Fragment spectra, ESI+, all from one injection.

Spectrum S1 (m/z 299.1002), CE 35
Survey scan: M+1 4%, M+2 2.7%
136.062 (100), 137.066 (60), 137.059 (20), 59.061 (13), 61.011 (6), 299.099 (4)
Tentatively 5'-methylthioadenosine, CSCC1OC(n2cnc3c(N)ncnc32)C(O)C1O or a related isomer (C11H15N5O3S, [M+H]+). The selected precursor is its M+1 isotope peak. (p = 0.65). RT = 105 s

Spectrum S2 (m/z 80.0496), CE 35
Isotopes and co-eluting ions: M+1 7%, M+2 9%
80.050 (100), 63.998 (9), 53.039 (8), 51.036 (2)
Best ion formula, uncertain: C5H6N+. May be an in-source fragment. RT = 103 s

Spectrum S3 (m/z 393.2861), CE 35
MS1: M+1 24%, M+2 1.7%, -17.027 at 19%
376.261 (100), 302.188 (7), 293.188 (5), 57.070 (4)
Tentatively CC(C)(C)C(=O)Nc1cc(NC(=O)C(C)(C)C)cc(NC(=O)C(C)(C)C)c1 (C21H33N3O3, [M+NH4]+). Likely class: Benzene and substituted derivatives. (p = 0.65). RT = 101 s.
Peaks:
- 376.261 C21H34N3O3+ loss of NH3
- 293.188 C16H25N2O3+
- 57.070 C4H9+
Candidates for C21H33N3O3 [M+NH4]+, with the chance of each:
- CC(C)(C)C(=O)Nc1cc(NC(=O)C(C)(C)C)cc(NC(=O)C(C)(C)C)c1: 0.65
- N-[3,5-bis(2-methylbutanoylamino)phenyl]-2-methylbutanamide, CCC(C)C(=O)Nc1cc(NC(=O)C(C)CC)cc(NC(=O)C(C)CC)c1: 0.05
- none of these: 0.30

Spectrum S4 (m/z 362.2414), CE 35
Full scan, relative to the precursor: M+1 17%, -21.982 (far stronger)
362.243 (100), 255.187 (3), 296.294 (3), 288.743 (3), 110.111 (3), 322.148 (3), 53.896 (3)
Composition C18H33N3NaO3+; not identified further. This ion alone may not settle the call. RT = 105 s

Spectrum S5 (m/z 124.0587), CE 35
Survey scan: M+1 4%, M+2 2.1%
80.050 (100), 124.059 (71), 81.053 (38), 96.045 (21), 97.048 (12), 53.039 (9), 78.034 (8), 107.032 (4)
[M+H]+ of C6H6N2O, probably Nicotinamide, NC(=O)c1cccnc1. Likely class: Pyridines and derivatives. The selected precursor is its M+1 isotope peak. (p = 0.87). RT = 100 s

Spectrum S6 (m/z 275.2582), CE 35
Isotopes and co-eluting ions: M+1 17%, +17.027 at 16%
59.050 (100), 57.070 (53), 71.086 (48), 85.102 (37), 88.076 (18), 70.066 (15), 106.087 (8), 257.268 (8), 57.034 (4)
No annotation. RT = 102 s

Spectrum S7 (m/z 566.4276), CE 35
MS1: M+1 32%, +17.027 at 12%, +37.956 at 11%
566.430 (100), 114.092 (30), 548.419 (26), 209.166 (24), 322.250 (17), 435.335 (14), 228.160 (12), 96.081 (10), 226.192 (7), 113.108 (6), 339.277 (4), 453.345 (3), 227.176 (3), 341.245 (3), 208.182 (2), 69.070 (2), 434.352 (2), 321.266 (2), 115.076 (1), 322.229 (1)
Tentatively O=C1CCCCCNC(=O)CCCCCNC(=O)CCCCCNC(=O)CCCCCNC(=O)CCCCCN1 (C30H55N5O5, [M+H]+). (p = 0.58). RT = 102 s.
Peaks:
- 566.430 precursor
- 548.419 C30H54N5O4+ loss of H2O
- 453.345 C24H45N4O4+
- 435.335 C24H43N4O3+
- 434.352 C24H44N5O2+
- 341.245 C18H33N2O4+
- 339.277 C18H35N4O2+
- 322.250 C18H32N3O2+
- 228.160 C12H22NO3+
- 227.176 C12H23N2O2+
- 226.192 C12H24N3O+
- 209.166 C12H21N2O+
- 208.182 C12H22N3+
- 115.076 C6H11O2+
- 114.092 C6H12NO+
- 113.108 C6H13N2+
- 96.081 C6H10N+
- 69.070 C5H9+
Candidates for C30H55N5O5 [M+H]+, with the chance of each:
- O=C1CCCCCNC(=O)CCCCCNC(=O)CCCCCNC(=O)CCCCCNC(=O)CCCCCN1: 0.58
- none of these: 0.42

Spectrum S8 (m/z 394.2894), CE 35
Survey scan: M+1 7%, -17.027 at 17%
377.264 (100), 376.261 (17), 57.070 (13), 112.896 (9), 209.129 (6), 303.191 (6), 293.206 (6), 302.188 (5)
Best ion formula, uncertain: C21H37N4O3+. The selected precursor is its M+1 isotope peak. RT = 101 s

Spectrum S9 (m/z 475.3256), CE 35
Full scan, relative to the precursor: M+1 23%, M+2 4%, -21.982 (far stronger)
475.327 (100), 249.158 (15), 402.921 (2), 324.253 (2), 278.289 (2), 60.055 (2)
Best ion formula, uncertain: C24H44N4NaO4+. (p = 0.52). RT = 100 s.
Peaks:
- 475.327 precursor
- 324.253 C17H35NNaO3+
- 249.158 C12H22N2NaO2+

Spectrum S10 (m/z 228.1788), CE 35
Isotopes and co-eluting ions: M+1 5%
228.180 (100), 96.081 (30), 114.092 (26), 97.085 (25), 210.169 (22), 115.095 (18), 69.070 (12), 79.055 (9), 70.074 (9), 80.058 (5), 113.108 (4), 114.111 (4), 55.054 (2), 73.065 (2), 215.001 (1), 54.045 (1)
Composition C12H23N2O2+; not identified further. The selected precursor is its M+1 isotope peak. RT = 102 s

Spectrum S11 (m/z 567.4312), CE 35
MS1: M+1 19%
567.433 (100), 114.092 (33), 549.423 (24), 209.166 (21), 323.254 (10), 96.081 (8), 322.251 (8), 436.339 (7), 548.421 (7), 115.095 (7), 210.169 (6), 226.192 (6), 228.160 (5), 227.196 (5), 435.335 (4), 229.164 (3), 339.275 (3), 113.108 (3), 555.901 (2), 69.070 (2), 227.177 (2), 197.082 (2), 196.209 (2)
Tentatively O=C1CCCCCNC(=O)CCCCCNC(=O)CCCCCNC(=O)CCCCCNC(=O)CCCCCN1 (C30H55N5O5, [M+H]+). The selected precursor is its M+1 isotope peak. (p = 0.53). RT = 103 s

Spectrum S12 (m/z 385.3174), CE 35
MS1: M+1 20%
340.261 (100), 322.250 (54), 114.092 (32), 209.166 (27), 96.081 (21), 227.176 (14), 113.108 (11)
Losses from the precursor: C2H7N to 340.261. Formula candidates: C20H41N4O3+ (score 0.86, explains 77%). If right, neutral C20H40N4O3, [M+H]+. If C20H41N4O3+: fragment formulas: 340.261 C18H34N3O3+, 322.250 C18H32N3O2+, 227.176 C12H23N2O2+, 209.166 C12H21N2O+, 114.092 C6H12NO+, 113.108 C6H13N2+, 96.081 C6H10N+. RT = 99 s

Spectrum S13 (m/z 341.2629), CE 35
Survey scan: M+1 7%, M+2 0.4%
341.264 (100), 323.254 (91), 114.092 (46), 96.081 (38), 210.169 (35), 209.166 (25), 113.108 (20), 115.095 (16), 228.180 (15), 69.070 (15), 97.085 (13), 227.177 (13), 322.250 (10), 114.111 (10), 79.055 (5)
Composition C18H34N3O3+; not identified further. The selected precursor is its M+1 isotope peak. RT = 106 s

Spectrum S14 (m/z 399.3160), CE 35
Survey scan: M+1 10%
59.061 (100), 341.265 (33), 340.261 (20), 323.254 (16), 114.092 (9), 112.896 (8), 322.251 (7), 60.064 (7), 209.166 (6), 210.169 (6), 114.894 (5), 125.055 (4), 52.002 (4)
Not annotated. RT = 100 s

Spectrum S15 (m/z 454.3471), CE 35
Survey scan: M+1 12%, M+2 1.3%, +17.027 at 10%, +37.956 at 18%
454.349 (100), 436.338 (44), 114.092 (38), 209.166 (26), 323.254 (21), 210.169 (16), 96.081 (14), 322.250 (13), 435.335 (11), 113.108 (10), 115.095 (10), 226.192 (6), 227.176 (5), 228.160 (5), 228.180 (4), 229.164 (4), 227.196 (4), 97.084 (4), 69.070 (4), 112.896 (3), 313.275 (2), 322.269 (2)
Best ion formula, uncertain: C24H45N4O4+. The selected precursor is its M+1 isotope peak. (p = 0.76). RT = 101 s

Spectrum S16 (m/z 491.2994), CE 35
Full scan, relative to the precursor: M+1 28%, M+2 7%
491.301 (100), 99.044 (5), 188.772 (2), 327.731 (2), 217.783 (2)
Composition C24H44KN4O4+; not identified further. This ion alone may not settle the call. RT = 102 s

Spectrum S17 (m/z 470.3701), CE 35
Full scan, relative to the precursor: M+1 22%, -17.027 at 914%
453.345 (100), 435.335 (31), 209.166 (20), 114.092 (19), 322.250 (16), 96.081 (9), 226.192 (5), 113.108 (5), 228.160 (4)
Tentatively O=C1CCCCCNC(=O)CCCCCNC(=O)CCCCCNC(=O)CCCCCN1 (C24H44N4O4, [M+NH4]+). Likely class: Lactams. (p = 0.63). RT = 103 s.
Peaks:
- 453.345 C24H45N4O4+ loss of NH3
- 435.335 C24H43N4O3+ loss of H2O + NH3
- 322.250 C18H32N3O2+
- 228.160 C12H22NO3+
- 226.192 C12H24N3O+
- 209.166 C12H21N2O+
- 114.092 C6H12NO+
- 113.108 C6H13N2+
- 96.081 C6H10N+
Candidates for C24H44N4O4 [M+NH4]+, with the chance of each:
- O=C1CCCCCNC(=O)CCCCCNC(=O)CCCCCNC(=O)CCCCCN1: 0.63
- none of these: 0.37

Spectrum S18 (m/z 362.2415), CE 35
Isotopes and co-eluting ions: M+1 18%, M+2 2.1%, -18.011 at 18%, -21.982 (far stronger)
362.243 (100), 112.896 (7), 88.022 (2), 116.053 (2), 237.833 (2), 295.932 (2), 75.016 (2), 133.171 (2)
Composition C18H33N3NaO3+; not identified further. This ion alone may not settle the call. RT = 99 s

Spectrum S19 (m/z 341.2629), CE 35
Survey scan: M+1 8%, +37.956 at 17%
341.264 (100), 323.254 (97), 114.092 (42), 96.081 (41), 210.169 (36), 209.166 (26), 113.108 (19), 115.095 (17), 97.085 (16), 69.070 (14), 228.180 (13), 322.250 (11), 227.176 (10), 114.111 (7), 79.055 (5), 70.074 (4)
Composition C18H34N3O3+; not identified further. The selected precursor is its M+1 isotope peak. RT = 101 s

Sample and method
Species: Vibrio cholerae
MS platform: Thermo Fusion Orbitrap
Study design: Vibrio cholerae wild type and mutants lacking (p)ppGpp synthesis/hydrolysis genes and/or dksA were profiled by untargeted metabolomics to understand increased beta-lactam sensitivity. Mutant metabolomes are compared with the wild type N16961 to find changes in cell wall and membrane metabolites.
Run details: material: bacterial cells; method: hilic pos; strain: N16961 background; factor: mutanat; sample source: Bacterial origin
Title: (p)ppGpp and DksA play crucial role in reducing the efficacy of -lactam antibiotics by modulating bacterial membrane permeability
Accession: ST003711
